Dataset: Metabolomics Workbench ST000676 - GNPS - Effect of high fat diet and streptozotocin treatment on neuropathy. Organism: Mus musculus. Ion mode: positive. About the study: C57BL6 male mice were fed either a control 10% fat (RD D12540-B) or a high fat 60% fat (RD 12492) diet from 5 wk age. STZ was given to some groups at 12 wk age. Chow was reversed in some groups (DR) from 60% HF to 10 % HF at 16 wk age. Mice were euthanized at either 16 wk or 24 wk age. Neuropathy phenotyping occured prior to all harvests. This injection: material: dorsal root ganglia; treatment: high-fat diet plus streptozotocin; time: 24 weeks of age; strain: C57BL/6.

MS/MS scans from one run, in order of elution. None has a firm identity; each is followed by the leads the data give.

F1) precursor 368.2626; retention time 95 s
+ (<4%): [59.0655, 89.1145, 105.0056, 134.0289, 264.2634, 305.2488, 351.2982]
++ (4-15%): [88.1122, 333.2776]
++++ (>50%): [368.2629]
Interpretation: Small ions: 88.1122 C5H14N+.

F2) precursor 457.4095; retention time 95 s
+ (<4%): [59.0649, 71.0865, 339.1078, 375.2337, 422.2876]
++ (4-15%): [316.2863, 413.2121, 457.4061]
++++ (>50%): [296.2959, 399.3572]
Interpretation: Formula candidates: C25H53N4O3+, score 0.47.

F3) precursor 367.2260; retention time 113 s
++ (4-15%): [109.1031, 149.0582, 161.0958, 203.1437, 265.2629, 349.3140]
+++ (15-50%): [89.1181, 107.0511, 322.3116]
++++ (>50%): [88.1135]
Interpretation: No annotation.

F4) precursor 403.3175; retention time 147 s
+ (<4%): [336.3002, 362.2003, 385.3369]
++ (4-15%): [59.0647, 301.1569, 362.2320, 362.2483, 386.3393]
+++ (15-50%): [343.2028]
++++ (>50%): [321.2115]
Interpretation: Ion formula probably C24H44NaO3+. This ion alone may not settle the call.

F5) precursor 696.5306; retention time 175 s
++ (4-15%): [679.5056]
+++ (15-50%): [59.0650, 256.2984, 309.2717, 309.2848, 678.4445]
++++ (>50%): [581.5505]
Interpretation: Ion formula probably C37H77NO8P+. The selected precursor is its M+2 isotope peak.

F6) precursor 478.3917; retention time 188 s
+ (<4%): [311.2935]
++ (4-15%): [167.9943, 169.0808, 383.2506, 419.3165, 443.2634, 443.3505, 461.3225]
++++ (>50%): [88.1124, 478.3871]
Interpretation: Ion formula C29H52NO4+; adduct and structure open. This scan alone may not settle the call. Estimated probability 0.91.

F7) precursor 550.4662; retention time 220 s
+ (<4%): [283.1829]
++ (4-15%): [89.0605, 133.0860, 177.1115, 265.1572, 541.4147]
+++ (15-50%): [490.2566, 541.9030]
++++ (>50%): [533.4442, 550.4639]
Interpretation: Neutral losses: NH3 to 533.4442. Small ions: 89.0605 C4H9O2+.

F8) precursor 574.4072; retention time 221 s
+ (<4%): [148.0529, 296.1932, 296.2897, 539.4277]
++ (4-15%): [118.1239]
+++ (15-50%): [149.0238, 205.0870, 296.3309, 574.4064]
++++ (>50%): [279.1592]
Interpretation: Formula candidates: C34H56NO6+, score 0.46. Small ions: 118.1239 C6H16NO+.

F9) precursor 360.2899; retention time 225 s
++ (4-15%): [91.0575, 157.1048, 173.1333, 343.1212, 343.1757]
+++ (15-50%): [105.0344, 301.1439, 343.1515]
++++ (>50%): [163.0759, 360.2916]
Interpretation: Assigned ions: 173.1333 C13H17+, 163.0759 C10H11O2+, 105.0344 C7H5O+. Ion formula probably C23H38NO2+. Estimated probability 0.54.

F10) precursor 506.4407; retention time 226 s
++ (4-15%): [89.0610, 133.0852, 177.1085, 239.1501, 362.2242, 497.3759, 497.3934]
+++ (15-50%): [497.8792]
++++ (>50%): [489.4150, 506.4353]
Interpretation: Neutral losses: NH3 to 489.4150. Small ions: 89.0610 C4H9O2+.

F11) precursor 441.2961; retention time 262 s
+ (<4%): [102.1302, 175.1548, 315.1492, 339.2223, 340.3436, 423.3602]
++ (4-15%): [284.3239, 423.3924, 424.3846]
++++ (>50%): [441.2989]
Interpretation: Ion formula C26H42NaO4+; adduct and structure open. This ion alone may not settle the call.

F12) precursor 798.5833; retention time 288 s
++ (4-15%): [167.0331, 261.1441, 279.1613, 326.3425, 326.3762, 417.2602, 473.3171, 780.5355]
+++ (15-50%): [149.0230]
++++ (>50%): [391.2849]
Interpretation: Ion formula probably C48H80NO8+. This ion alone may not settle the call. Estimated probability 0.65.

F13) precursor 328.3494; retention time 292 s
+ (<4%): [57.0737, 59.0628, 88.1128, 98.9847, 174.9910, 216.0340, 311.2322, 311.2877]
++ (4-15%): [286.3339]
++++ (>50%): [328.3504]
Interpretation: Small ions: 88.1128 C5H14N+.

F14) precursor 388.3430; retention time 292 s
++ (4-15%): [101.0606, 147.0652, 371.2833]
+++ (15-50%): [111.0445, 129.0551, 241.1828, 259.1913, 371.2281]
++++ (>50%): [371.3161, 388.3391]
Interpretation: Formula candidates: C22H46NO4+, score 0.79. Neutral losses: NH3 to 371.3161. Small ions: 101.0606 C5H9O2+.

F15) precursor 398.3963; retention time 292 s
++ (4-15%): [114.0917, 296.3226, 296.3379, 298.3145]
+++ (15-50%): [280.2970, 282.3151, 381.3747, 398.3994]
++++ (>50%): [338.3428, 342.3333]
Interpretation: Ion formula probably C25H52NO2+. This scan alone may not settle the call. Estimated probability 0.72.

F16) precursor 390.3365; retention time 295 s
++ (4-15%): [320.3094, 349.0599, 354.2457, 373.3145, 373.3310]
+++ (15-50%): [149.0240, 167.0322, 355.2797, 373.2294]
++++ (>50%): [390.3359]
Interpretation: Ion formula probably C25H44NO2+. This scan alone may not settle the call.

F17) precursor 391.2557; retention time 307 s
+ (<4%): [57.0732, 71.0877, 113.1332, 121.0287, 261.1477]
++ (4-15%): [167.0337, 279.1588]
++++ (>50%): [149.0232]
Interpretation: Formula candidates: C22H35N2O4+, score 0.14.

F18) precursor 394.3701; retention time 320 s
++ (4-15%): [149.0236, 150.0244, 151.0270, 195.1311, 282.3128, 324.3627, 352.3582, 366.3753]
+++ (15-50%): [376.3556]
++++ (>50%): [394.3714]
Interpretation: Neutral losses: CO to 366.3753.

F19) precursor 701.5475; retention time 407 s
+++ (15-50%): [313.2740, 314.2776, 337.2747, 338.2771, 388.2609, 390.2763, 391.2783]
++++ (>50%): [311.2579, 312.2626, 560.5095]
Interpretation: Ion formula probably C40H78O7P+. This ion alone may not settle the call. Estimated probability 0.53.

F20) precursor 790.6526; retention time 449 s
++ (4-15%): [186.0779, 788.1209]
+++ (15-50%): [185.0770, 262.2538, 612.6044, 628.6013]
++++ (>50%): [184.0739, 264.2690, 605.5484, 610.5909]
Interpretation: Neutral losses: C6H10O5 to 628.6013, C6H12O6 to 610.5909.

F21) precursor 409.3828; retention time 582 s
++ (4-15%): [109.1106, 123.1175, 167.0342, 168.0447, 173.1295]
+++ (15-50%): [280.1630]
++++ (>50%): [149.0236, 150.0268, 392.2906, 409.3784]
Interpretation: Small ions: 123.1175 C9H15+.

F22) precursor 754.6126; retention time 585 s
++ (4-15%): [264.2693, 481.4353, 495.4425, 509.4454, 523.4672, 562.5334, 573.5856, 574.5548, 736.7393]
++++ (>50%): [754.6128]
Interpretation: Neutral losses: C6H12O6 to 574.5548.

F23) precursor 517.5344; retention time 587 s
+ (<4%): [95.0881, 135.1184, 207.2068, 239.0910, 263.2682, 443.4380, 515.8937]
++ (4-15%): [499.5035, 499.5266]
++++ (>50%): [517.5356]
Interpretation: Ion formula probably C36H69O+. This scan alone may not settle the call.

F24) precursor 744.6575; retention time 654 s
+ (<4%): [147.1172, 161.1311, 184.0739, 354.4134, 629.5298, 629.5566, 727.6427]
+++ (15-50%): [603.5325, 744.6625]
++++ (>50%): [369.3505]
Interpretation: Probably CE 24:5, C51H82O2, as [M+NH4]+. Estimated probability 0.79.

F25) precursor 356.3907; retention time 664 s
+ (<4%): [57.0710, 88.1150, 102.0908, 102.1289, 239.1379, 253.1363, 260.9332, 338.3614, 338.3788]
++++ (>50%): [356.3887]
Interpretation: Ion formula probably C23H50NO+. Possibly formed in the source.

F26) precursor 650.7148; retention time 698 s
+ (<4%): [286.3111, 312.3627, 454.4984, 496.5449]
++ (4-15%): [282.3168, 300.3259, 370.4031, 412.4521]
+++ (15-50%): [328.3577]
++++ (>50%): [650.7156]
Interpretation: Assigned ions: 370.4031 C24H52NO+, 328.3577 C21H46NO+, 300.3259 C19H42NO+. Ion formula probably C44H92NO+. Estimated probability 0.68.
